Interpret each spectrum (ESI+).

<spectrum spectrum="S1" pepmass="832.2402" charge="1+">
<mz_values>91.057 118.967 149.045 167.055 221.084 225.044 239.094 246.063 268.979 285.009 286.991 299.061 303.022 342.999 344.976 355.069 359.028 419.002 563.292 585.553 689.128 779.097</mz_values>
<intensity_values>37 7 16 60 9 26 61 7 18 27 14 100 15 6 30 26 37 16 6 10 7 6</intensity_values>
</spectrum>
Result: Reads as siloxane background ion. (p = 0.95). tR 24.6 min.

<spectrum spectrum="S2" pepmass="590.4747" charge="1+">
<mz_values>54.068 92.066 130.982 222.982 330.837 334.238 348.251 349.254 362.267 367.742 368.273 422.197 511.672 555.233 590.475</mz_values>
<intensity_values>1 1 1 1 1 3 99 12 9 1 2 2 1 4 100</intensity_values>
<assignment>"" "" "" "" "" "" "C19H35NNaO3+" "" "C20H37NNaO3+" "" "" "" "" "" "precursor"</assignment>
</spectrum>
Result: [M+Na]+ of C34H65NO5; a weak lead is CC(C)CCCCCCCCCCCC(=O)OC(CCCCCCCCCCCC(C)C)CC(=O)NCC(=O)O or something close to it. Class: Carboxylic acids and derivatives. This ion alone may not settle the call. (p = 0.52). tR 24.8 min.

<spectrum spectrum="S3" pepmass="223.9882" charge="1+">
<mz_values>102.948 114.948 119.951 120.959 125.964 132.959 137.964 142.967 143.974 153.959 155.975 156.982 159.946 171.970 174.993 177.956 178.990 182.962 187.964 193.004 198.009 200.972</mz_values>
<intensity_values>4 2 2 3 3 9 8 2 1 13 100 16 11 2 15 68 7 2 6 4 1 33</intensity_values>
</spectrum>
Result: Reads as inorganic or metal-containing ion. (p = 0.80). tR 24.9 min.

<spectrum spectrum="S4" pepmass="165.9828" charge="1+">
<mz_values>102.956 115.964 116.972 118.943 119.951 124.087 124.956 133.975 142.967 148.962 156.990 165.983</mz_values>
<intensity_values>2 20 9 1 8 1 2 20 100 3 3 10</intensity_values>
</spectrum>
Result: Reads as inorganic or metal-containing ion. (p = 0.80). tR 24.9 min.

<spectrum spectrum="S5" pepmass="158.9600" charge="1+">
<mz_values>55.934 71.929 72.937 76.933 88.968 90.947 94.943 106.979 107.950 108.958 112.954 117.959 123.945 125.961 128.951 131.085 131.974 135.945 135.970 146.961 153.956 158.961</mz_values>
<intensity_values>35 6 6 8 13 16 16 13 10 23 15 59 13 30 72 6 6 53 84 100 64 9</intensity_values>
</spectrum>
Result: Reads as inorganic or metal-containing ion. (p = 0.80). tR 25.0 min.

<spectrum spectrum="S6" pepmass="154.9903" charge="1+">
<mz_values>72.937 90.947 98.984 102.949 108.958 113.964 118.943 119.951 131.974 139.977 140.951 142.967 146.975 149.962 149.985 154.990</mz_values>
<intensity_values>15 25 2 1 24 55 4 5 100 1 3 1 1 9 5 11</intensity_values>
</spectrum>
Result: Reads as inorganic or metal-containing ion. (p = 0.80). tR 25.0 min.

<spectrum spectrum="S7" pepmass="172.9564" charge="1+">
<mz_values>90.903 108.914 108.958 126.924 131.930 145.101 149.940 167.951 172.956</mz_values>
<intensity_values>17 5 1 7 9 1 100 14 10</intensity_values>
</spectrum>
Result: Reads as inorganic or metal-containing ion. (p = 0.80). tR 25.0 min.

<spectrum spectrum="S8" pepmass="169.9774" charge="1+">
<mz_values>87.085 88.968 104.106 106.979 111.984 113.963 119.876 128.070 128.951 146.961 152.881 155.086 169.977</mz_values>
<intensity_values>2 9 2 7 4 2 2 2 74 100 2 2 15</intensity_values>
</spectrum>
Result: Reads as inorganic or metal-containing ion. (p = 0.80). tR 25.0 min.

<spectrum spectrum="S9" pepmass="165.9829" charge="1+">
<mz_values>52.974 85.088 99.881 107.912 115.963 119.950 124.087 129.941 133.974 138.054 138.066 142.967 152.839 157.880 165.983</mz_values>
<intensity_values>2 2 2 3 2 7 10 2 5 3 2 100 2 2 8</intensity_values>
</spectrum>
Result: Reads as inorganic or metal-containing ion. (p = 0.80). tR 25.1 min.

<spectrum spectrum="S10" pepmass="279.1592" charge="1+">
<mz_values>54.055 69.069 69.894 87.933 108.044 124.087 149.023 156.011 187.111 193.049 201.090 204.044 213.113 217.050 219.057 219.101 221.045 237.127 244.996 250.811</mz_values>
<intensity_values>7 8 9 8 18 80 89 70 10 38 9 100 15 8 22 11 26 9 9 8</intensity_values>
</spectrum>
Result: Tentative composition C16H23O4+. tR 25.1 min.

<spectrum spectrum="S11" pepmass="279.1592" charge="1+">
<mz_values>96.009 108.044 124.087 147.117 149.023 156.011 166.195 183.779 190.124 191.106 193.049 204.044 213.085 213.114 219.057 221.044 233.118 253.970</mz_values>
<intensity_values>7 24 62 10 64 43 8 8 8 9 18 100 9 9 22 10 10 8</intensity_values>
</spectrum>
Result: Tentative composition C16H23O4+. tR 25.1 min.

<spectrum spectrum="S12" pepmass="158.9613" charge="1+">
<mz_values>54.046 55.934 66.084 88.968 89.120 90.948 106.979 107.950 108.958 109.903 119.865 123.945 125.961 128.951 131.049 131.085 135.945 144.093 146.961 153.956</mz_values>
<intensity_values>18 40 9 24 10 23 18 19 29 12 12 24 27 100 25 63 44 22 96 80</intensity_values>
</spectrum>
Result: Reads as inorganic or metal-containing ion. (p = 0.80). tR 25.2 min.

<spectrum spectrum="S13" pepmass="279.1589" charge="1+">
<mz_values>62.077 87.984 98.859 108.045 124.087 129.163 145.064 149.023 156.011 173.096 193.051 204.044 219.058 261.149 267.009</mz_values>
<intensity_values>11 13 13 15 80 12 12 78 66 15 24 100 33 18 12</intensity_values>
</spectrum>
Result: Tentative composition C16H23O4+. tR 25.2 min.

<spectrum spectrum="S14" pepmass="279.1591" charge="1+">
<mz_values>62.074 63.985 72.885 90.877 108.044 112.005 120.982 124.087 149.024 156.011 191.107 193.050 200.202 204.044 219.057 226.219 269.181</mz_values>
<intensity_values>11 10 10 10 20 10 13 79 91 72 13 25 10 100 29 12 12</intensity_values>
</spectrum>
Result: Tentative composition C16H23O4+. tR 25.3 min.

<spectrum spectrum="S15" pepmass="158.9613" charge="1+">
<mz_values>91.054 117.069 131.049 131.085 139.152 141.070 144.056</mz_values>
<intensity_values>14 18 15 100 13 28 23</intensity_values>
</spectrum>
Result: Probably not a sample metabolite as such: iron adduct ion, FeC3H5NO3+. This scan alone may not settle the call. (p = 0.94). tR 25.3 min.

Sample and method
Source given for the study: environmental samples
Instrument: Q Exactive
Preparation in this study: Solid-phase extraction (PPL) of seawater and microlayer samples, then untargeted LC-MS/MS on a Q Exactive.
Material: total organic matter
Setting: seaspray mesocosm
Extract: solid-phase extraction (PPL)
Data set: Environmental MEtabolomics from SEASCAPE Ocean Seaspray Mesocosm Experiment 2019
